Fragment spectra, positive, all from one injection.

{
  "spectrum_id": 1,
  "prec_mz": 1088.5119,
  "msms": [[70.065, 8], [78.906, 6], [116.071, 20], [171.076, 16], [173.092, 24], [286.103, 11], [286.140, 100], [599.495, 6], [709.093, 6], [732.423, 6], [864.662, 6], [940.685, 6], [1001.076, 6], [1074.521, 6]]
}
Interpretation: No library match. Formula: undetermined. By mass alone: 173.092 C7H13N2O3+, 171.076 C7H11N2O3+, 116.071 C5H10NO2+, 70.065 C4H8N+. Collision energy 30.

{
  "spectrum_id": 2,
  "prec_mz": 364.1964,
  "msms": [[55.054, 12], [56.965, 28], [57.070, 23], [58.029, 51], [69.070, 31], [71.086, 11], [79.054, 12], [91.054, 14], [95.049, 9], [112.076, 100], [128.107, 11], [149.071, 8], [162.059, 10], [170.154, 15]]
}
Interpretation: Ion C16H30NO8+, likely [M+H]+ of C16H29NO8; structure open. A better scan would help confirm this. Collision energy 80.
Annotated peaks: 170.154 C10H20NO+; 128.107 C7H14NO+; 112.076 C6H10NO+; 95.049 C6H7O+; 91.054 C7H7+; 79.054 C6H7+; 71.086 C5H11+; 69.070 C5H9+; 58.029 C2H4NO+; 57.070 C4H9+; 55.054 C4H7+

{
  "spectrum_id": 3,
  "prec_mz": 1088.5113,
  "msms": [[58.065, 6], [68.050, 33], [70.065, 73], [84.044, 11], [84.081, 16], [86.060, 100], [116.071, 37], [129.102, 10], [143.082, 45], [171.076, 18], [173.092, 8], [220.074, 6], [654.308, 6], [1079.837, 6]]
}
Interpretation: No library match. Formula: undetermined. By mass alone: 173.092 C7H13N2O3+, 171.076 C7H11N2O3+, 143.082 C6H11N2O2+, 129.102 C6H13N2O+, 116.071 C5H10NO2+, 86.060 C4H8NO+, 84.081 C5H10N+, 84.044 C4H6NO+, 70.065 C4H8N+, 68.050 C4H6N+, 58.065 C3H8N+. Often a marker: 84.081 (lysine or pipecolate immonium), 70.065 (proline immonium); isomers are possible. Collision energy 80.

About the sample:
Source given for the study: Homo sapiens
Dataset: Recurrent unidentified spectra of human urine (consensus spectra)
